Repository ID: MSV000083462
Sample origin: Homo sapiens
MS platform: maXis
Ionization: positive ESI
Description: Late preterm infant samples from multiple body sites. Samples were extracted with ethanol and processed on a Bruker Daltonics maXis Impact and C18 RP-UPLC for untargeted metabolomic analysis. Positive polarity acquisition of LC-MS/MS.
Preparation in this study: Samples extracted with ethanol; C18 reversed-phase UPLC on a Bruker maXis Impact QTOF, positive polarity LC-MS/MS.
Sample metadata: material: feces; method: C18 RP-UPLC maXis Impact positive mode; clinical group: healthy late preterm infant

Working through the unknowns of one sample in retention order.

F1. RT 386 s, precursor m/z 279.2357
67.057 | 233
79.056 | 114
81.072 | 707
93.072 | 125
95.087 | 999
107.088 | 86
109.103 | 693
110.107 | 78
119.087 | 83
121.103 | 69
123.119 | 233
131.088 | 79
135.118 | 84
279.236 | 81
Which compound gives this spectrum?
Probably FA 18:3, C18H30O2, as [M+H]+.
Assigned peaks: 279.236 C18H31O2+ (precursor); 135.118 C10H15+; 123.119 C9H15+; 121.103 C9H13+; 119.087 C9H11+; 109.103 C8H13+; 95.087 C7H11+; 81.072 C6H9+; 79.056 C6H7+

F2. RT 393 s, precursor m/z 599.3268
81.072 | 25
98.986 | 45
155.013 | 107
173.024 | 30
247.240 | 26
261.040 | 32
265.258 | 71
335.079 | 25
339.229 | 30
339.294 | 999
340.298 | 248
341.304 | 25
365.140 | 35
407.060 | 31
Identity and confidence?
Best ion formula, uncertain: C27H52O12P+. A better scan would help confirm this.

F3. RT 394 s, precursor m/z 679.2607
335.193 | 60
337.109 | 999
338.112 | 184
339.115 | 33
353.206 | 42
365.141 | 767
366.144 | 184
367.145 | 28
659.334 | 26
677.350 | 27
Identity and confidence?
Formula candidates: C26H48O18P+ 0.15.

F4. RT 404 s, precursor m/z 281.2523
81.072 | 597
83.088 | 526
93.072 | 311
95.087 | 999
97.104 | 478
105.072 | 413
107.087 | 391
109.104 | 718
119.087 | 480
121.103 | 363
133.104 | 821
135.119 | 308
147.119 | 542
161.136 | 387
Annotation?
Not annotated.

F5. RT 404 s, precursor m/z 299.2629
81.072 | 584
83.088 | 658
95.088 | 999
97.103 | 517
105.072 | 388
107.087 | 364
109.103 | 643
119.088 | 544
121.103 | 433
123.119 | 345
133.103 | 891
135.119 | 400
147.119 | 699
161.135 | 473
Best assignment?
Unknown.

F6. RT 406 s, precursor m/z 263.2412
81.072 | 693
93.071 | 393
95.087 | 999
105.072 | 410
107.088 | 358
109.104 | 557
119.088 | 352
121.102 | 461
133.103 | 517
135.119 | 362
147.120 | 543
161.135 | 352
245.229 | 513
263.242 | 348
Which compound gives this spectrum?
By mass alone: 133.103 C10H13+.

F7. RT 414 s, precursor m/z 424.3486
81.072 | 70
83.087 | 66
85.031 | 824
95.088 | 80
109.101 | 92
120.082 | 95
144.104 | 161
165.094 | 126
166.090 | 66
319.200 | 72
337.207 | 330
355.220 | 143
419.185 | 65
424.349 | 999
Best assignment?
By mass alone: 120.082 C8H10N+, 83.087 C6H11+.

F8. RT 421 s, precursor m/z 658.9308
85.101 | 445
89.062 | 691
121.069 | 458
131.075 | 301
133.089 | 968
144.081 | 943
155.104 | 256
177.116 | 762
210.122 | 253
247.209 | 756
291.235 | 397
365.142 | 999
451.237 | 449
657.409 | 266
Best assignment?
By mass alone: 85.101 C6H13+.

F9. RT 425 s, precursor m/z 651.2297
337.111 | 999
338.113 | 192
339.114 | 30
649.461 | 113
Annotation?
Formula candidates: C35H41O8P2+ 0.12.

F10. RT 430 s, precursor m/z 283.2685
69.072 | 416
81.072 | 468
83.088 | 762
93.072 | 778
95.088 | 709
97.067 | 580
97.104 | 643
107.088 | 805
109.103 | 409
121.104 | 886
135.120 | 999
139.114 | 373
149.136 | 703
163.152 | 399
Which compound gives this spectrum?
Not annotated.

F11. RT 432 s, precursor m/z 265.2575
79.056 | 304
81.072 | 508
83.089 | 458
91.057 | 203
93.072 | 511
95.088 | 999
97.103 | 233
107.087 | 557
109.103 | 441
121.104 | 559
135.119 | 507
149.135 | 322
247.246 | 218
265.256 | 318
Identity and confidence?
Mass differences fit H2O to 247.246.

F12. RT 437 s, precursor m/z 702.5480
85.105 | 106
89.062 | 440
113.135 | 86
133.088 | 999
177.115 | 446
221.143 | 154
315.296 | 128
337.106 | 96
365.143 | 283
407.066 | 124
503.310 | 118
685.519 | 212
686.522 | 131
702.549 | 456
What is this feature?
Mass differences fit NH3 to 685.519.

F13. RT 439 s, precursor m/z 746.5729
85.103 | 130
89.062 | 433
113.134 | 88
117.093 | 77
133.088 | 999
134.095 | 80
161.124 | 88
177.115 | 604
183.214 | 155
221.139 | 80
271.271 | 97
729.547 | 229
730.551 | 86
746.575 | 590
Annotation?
Mass differences fit NH3 to 729.547. By mass alone: 117.093 C6H13O2+, 113.134 C8H17+.

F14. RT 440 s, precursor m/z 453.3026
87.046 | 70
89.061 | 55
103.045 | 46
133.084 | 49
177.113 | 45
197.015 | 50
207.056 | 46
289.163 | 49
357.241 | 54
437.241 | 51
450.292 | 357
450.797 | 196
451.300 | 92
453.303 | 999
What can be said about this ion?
Best ion formula, uncertain: C27H42NaO4+. This ion alone may not settle the call.

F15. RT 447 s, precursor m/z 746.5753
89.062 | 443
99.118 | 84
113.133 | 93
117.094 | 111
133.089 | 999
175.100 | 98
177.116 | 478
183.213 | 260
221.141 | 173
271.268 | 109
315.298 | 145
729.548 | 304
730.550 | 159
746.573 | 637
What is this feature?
Mass differences fit NH3 to 729.548. By mass alone: 113.133 C8H17+, 99.118 C7H15+, 89.062 C4H9O2+. Commonly read as 89.062 (polyethylene glycol unit), though other structures fit.

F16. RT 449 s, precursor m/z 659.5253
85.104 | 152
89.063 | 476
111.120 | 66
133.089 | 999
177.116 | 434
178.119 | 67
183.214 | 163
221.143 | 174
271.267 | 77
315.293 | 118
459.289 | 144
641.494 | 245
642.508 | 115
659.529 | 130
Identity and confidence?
Best ion formula, uncertain: C39H72NaO6+. This spectrum alone may not be enough to confirm it. Some main peaks are unassigned, so the spectrum may be mixed.

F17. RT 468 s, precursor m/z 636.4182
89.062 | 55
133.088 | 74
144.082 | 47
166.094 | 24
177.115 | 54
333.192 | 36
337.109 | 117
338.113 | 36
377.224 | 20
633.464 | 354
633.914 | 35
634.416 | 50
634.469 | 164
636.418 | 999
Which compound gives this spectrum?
Best ion formula, uncertain: C28H62NO14+. This spectrum alone may not be enough to confirm it.

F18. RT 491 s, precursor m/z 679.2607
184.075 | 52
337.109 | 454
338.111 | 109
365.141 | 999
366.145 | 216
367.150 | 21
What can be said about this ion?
Formula candidates: C33H43O15+ 0.35; C31H44NaO15+ 0.12.

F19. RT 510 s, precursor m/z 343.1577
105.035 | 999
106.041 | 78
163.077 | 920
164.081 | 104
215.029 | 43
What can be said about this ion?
[M+H]+ of C20H22O5; best candidate, uncertain: Di(propylene glycol) dibenzoate, CC(COCC(C)OC(=O)c1ccccc1)OC(=O)c1ccccc1. Class: Benzene and substituted derivatives.
Candidates for C20H22O5 [M+H]+, with the chance of each: Di(propylene glycol) dibenzoate, CC(COCC(C)OC(=O)c1ccccc1)OC(=O)c1ccccc1 (0.61); 2-(2-benzoyloxypropoxy)propyl benzoate, CC(COC(=O)c1ccccc1)OCC(C)OC(=O)c1ccccc1 (0.11); 3-(3-benzoyloxypropoxy)propyl benzoate, O=C(OCCCOCCCOC(=O)c1ccccc1)c1ccccc1 (0.10); 2-(1-benzoyloxypropan-2-yloxy)propyl benzoate, CC(COC(=O)c1ccccc1)OC(C)COC(=O)c1ccccc1 (0.09); something else (0.09)
Assigned peaks: 163.077 C10H11O2+; 105.035 C7H5O+

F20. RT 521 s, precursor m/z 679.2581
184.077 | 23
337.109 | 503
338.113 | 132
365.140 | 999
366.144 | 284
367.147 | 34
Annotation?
Formula candidates: C28H43N2O17+ 0.12.

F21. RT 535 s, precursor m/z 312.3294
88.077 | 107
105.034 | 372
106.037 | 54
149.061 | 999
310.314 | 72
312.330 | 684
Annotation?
The ion is C20H42NO+. A better scan would help confirm this.

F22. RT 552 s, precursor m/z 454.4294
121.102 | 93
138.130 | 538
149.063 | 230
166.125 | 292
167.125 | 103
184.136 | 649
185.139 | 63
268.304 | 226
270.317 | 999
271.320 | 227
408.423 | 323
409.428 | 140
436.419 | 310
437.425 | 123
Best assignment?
[M+H]+ of C28H55NO3; a weak lead is 10-(octadecylamino)-10-oxodecanoic acid, CCCCCCCCCCCCCCCCCCNC(=O)CCCCCCCCC(=O)O or something close to it. Class: Fatty Acyls.
Candidates for C28H55NO3 [M+H]+, with the chance of each: 10-(octadecylamino)-10-oxodecanoic acid, CCCCCCCCCCCCCCCCCCNC(=O)CCCCCCCCC(=O)O (0.68); something else (0.32)
Assigned peaks: 436.419 C28H54NO2+ (loss of H2O); 408.423 C27H54NO+ (loss of CH2O2); 270.317 C18H40N+; 184.136 C10H18NO2+; 138.130 C9H16N+; 121.102 C9H13+

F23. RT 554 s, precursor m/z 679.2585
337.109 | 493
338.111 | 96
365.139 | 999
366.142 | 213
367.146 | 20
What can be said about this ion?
Formula candidates: C28H43N2O17+ 0.20.

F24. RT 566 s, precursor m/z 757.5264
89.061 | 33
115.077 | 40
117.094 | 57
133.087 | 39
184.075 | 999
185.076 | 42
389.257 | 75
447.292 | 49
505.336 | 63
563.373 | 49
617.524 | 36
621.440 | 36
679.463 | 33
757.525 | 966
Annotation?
Best ion formula, uncertain: C42H75N2NaO6P+. This ion alone may not settle the call.

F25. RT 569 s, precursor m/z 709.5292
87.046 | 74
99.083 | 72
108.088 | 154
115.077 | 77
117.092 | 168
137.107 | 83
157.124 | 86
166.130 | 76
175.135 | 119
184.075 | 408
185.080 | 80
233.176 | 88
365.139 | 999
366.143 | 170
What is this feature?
By mass alone: 157.124 C9H17O2+, 87.046 C4H7O2+.

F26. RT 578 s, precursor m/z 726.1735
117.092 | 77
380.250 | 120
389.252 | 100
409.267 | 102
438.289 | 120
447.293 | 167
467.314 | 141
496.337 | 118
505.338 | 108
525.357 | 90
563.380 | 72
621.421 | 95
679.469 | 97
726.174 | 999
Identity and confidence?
Unknown.

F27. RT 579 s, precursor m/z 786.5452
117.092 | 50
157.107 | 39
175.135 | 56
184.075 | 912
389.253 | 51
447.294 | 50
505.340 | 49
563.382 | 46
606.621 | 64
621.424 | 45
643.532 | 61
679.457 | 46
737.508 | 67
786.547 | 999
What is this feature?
Best ion formula, uncertain: C44H78NNaO7P+. This ion alone may not settle the call.
Assigned peaks: 786.547 C44H78NNaO7P+ (precursor); 621.424 C34H63NaO6P+; 175.135 C9H19O3+; 117.092 C6H13O2+

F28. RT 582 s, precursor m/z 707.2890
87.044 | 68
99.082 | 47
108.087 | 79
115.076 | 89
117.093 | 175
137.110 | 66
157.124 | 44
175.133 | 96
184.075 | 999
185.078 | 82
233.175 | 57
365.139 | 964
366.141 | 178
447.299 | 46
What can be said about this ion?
By mass alone: 117.093 C6H13O2+, 87.044 C4H7O2+.

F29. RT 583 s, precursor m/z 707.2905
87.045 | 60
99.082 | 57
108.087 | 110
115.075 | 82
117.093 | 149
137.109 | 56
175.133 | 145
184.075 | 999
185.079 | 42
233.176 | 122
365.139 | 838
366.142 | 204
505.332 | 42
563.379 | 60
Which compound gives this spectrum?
Formula candidates: C26H43N8O15+ 0.71. Top candidate: [M+H]+ of C26H42N8O15. Under C26H43N8O15+: fragments: 175.133 C9H19O3+, 137.109 C8H13N2+, 117.093 C6H13O2+, 115.075 C6H11O2+, 99.082 C6H11O+, 87.045 C4H7O2+.
